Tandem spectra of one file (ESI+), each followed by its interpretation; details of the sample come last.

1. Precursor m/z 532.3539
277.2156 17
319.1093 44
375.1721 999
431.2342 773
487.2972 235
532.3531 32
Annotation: Mass differences fit C2H7N to 487.2972. Tentative formulas, best first: C31H51NO4P+ (score 0.21, explains 100%). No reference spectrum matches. RT 12.8 min.

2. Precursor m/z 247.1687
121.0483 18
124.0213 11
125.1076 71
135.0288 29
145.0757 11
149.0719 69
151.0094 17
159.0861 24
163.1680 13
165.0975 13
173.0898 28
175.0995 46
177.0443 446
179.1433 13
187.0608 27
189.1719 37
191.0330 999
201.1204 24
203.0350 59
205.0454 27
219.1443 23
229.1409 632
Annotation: Composition C16H23O2+; not identified further. A better scan would help confirm this. Much of the strong signal is not assigned to this ion. RT 12.3 min.

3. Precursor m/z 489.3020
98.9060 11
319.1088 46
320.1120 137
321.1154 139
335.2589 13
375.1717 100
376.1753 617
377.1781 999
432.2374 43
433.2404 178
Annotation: Ion formula probably C29H44O4P+. What was isolated is the M+2 isotope of that ion. RT 13.8 min.

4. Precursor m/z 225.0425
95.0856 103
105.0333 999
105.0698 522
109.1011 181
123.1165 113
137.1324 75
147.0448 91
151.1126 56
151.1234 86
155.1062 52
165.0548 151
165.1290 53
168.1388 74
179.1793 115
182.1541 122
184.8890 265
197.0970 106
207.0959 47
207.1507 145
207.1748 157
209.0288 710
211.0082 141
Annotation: Fragments with one fitting formula: 105.0698 C8H9+. Formula: undetermined. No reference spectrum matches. RT 11.5 min.

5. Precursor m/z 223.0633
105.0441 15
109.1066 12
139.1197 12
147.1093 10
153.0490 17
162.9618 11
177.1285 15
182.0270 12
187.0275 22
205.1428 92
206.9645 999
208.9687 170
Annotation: Reads as siloxane background ion. A better scan would help confirm this. (p = 0.93). RT 12.3 min.

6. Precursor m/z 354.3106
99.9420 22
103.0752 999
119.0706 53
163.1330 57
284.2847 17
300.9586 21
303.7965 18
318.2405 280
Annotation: Reads as siloxane background ion. A better scan would help confirm this. (p = 0.93). RT 13.5 min.

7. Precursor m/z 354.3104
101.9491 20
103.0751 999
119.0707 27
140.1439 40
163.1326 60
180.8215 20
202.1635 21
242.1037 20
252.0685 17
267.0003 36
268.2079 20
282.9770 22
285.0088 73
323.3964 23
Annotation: Reads as siloxane background ion. A better scan would help confirm this. (p = 0.93). RT 14.5 min.

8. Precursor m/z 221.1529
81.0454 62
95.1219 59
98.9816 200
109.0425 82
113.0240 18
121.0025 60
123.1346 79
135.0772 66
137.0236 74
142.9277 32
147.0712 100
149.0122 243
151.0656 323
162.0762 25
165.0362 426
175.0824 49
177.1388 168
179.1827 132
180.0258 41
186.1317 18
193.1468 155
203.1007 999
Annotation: Composition C14H21O2+; not identified further. A better scan would help confirm this. Much of the strong signal is not assigned to this ion. RT 13.1 min.

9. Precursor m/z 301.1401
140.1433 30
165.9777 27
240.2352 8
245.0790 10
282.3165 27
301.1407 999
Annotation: Ion formula probably C16H22NaO4+. RT 14.6 min.

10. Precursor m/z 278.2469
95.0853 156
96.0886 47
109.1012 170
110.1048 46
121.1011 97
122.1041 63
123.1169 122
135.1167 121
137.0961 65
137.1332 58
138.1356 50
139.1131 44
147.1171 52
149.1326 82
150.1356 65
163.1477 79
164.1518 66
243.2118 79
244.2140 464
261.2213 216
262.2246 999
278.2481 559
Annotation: Composition C18H32NO+; not identified further. A better scan would help confirm this. Much of the strong signal is not assigned to this ion. RT 11.3 min.

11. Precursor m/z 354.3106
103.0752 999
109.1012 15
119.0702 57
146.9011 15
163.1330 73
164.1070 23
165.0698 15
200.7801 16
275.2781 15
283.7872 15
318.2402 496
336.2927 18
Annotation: Fragments with one fitting formula: 119.0702 C5H11O3+, 103.0752 C5H11O2+. Formula: undetermined. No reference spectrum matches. RT 12.4 min.

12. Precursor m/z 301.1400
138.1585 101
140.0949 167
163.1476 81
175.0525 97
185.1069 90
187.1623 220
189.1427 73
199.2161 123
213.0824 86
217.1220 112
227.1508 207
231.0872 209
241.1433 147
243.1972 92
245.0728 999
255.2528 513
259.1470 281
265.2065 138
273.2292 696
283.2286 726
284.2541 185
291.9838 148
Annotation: Ion formula probably C16H22NaO4+. Much of the strong signal is not assigned to this ion. RT 13.6 min.

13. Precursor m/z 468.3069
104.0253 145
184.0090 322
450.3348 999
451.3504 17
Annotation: Ion formula probably C22H47NO7P+. A better scan would help confirm this. Much of the strong signal is not assigned to this ion. RT 14.1 min.

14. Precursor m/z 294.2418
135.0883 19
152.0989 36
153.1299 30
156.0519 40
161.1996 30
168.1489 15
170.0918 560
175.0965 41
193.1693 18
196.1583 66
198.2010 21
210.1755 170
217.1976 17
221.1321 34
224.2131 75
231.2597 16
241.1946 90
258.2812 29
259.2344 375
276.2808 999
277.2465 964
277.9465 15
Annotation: Ion formula probably C18H32NO2+. Much of the strong signal is not assigned to this ion. RT 11.7 min.

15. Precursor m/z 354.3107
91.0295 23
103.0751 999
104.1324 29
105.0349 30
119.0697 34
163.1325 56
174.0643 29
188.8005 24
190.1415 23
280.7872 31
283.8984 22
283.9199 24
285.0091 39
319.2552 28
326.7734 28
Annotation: Reads as siloxane background ion. A better scan would help confirm this. (p = 0.93). RT 11.4 min.

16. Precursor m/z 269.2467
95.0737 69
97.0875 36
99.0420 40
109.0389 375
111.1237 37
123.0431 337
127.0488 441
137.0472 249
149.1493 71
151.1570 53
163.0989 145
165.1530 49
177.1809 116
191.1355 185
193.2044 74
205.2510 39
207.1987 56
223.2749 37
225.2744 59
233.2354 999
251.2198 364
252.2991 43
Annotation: Composition C17H33O2+; not identified further. A better scan would help confirm this. Much of the strong signal is not assigned to this ion. RT 13.2 min.

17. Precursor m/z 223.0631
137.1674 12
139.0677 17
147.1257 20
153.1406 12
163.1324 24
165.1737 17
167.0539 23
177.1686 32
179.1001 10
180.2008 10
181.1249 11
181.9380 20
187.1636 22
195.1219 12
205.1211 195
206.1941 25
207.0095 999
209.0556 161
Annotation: Reads as siloxane background ion. A better scan would help confirm this. (p = 0.93). RT 11.3 min.

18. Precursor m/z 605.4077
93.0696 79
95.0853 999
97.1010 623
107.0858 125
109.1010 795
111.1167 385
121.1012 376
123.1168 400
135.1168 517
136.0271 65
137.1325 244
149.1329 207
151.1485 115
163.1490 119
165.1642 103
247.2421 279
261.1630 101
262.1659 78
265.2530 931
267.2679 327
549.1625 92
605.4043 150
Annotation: Fragments with one fitting formula: 165.1642 C12H21+, 151.1485 C11H19+, 149.1329 C11H17+, 137.1325 C10H17+, 135.1168 C10H15+, 123.1168 C9H15+, 121.1012 C9H13+, 111.1167 C8H15+, 109.1010 C8H13+, 107.0858 C8H11+, 97.1010 C7H13+, 95.0853 C7H11+, 93.0696 C7H9+. Tentative formulas, best first: C41H53N2O2+ (score 0.14, explains 91%). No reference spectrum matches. RT 13.3 min.

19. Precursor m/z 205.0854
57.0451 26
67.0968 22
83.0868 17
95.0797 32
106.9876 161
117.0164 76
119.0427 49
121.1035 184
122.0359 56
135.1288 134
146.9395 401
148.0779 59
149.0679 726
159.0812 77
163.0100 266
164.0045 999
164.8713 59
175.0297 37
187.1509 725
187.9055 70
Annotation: Composition C12H13O3+; not identified further. A better scan would help confirm this. Much of the strong signal is not assigned to this ion. RT 13.6 min.

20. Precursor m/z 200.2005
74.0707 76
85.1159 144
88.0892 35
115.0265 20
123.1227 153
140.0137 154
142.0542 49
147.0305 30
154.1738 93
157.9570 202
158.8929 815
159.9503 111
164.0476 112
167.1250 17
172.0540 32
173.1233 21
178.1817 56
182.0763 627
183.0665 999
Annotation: Ion formula probably C12H26NO+. Much of the strong signal is not assigned to this ion. RT 14.3 min.

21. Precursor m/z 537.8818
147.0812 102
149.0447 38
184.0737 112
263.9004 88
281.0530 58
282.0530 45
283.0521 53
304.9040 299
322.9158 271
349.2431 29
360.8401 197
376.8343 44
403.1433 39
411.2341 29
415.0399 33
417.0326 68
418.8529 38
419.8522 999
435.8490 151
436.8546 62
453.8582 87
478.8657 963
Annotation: Reads as inorganic or metal-containing ion. (p = 0.80). RT 11.6 min.

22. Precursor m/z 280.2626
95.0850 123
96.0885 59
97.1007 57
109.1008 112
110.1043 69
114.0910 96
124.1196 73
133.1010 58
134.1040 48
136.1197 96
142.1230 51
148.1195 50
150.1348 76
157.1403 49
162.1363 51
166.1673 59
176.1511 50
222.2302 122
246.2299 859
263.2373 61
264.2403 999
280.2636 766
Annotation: Composition C18H34NO+; not identified further. A better scan would help confirm this. Much of the strong signal is not assigned to this ion. RT 13.3 min.

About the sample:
Sample origin: Homo sapiens
MS platform: LTQ Orbitrap Velos
Study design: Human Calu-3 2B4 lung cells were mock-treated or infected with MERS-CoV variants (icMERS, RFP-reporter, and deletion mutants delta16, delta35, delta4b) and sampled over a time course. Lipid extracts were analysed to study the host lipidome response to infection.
Sample metadata: time: 3 hours; method: lipidomics, positive mode; treatment: icMERS-CoV infection; material: Calu-3 2B4 cells
Dataset: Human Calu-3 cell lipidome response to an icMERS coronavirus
